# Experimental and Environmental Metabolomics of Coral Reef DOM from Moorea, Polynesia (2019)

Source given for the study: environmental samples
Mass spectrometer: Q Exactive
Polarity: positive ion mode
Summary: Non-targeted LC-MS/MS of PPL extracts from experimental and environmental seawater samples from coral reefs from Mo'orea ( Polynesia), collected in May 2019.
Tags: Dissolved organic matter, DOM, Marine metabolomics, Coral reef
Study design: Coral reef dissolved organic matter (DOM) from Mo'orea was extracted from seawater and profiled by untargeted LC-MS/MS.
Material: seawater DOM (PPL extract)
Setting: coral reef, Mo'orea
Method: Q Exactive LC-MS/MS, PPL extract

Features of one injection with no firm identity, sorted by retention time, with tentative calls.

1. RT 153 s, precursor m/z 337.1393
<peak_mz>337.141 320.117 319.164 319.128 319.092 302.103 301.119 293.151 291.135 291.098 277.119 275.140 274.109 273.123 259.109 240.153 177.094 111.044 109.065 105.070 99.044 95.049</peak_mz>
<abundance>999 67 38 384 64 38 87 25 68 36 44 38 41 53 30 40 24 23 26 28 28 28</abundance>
<label>"precursor" "" "" "C16H19N2O5+ (H2O lost)" "" "C16H16NO5+ (H2O + NH3 lost)" "C16H17N2O4+ (2 H2O lost)" "C15H21N2O4+ (CO2 lost)" "C15H19N2O4+ (CH2O2 lost)" "C14H15N2O5+ (C2H6O lost)" "C14H17N2O4+ (C2H4O2 lost)" "" "" "C15H17N2O3+ (CH2O2 + H2O lost)" "" "" "" "C6H7O2+" "C7H9O+" "C8H9+" "C5H7O2+" "C6H7O+"</label>
Assignment: Likely formula C16H20N2O6 ([M+H]+, ion C16H21N2O6+).

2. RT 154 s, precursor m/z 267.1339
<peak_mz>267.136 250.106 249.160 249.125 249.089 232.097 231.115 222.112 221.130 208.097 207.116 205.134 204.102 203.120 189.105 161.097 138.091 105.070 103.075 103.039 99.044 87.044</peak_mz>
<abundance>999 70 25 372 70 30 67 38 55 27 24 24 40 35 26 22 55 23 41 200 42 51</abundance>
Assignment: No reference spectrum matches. Formula: undetermined. Precursor loses H2O to 249.125, CH3NO to 222.112, CH2O2 to 221.130, C5H7NO3 to 138.091. Low-mass fragments fit 138.091 C8H12NO+, 105.070 C8H9+, 103.075 C5H11O2+, 103.039 C4H7O3+, 99.044 C5H7O2+, 87.044 C4H7O2+.

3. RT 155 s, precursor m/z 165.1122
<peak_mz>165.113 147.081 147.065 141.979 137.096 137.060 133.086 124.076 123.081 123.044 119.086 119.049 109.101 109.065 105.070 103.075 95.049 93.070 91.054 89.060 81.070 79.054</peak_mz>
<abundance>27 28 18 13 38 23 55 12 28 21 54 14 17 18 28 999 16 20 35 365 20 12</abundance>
<label>"precursor" "" "" "" "" "" "C6H13O3+ (CH4O lost)" "" "" "" "" "" "" "" "" "C5H11O2+ (C2H6O2 lost)" "" "" "" "C4H9O2+ (C3H8O2 lost)" "" ""</label>
Assignment: [M+H]+ of C7H16O4; a weak lead is Triethylene glycol monomethyl ether, COCCOCCOCCO or something close to it.
Chance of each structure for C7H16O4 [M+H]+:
- Triethylene glycol monomethyl ether, COCCOCCOCCO: 10%
- none of these: 90%

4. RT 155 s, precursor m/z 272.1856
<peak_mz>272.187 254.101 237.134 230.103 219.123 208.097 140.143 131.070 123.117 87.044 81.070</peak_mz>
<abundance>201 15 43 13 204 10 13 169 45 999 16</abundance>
<label>"precursor" "" "" "" "" "" "" "C6H11O3+ (C8H15NO lost)" "C9H15+ (C5H11NO4 lost)" "C4H7O2+ (C10H19NO2 lost)" ""</label>
Assignment: Best ion formula, uncertain: C14H26NO4+. Another ion of the same compound would help confirm this.

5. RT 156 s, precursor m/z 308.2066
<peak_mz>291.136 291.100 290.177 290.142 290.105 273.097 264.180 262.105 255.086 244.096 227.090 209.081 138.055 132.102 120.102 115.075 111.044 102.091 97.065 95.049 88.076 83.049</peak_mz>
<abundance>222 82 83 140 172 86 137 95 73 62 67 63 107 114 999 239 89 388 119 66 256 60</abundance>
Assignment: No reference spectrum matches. Formula candidates: C14H30NO6+, score 0.33. Low-mass fragments fit 132.102 C6H14NO2+, 120.102 C5H14NO2+, 115.075 C6H11O2+, 102.091 C5H12NO+, 97.065 C6H9O+, 95.049 C6H7O+, 88.076 C4H10NO+, 83.049 C5H7O+.

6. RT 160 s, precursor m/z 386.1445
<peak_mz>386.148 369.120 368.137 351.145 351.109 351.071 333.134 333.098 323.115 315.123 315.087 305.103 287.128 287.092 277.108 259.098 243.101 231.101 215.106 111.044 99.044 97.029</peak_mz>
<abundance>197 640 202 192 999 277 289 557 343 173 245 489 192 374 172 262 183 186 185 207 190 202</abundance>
<label>"precursor" "" "" "" "" "" "" "C17H17O7+ (2 H2O + NH3 lost)" "" "" "C17H15O6+ (H9NO3 lost)" "C16H17O6+ (CH7NO3 lost)" "" "C16H15O5+ (CH9NO4 lost)" "C15H17O5+ (C2H7NO4 lost)" "C15H15O4+ (C2H9NO5 lost)" "C15H15O3+ (C2H9NO6 lost)" "C14H15O3+ (C3H9NO6 lost)" "C14H15O2+ (C3H9NO7 lost)" "C6H7O2+" "C5H7O2+" "C5H5O2+"</label>
Assignment: Likely formula C17H20O9 ([M+NH4]+, ion C17H24NO9+).

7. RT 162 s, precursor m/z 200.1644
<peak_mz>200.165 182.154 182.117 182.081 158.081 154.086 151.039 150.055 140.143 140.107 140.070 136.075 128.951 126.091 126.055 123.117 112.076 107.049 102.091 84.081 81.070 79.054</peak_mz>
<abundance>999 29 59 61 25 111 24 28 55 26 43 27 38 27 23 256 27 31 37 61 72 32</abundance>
<label>"precursor" "C11H20NO+ (H2O lost)" "" "" "" "" "" "" "C9H18N+ (C2H4O2 lost)" "C8H14NO+ (C3H8O lost)" "" "" "" "C7H12NO+ (C4H10O lost)" "" "C9H15+ (C2H7NO2 lost)" "C6H10NO+ (C5H12O lost)" "C7H7O+ (C4H15NO lost)" "C5H12NO+ (C6H10O lost)" "C5H10N+ (C6H12O2 lost)" "C6H9+ (C5H13NO2 lost)" "C6H7+ (C5H15NO2 lost)"</label>
Assignment: Best ion formula, uncertain: C11H22NO2+.

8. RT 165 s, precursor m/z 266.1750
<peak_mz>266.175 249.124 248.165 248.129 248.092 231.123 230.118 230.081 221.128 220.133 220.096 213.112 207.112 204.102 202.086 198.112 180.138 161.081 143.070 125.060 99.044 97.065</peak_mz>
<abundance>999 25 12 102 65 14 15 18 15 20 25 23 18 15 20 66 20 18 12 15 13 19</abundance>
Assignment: Best ion formula, uncertain: C15H24NO3+.
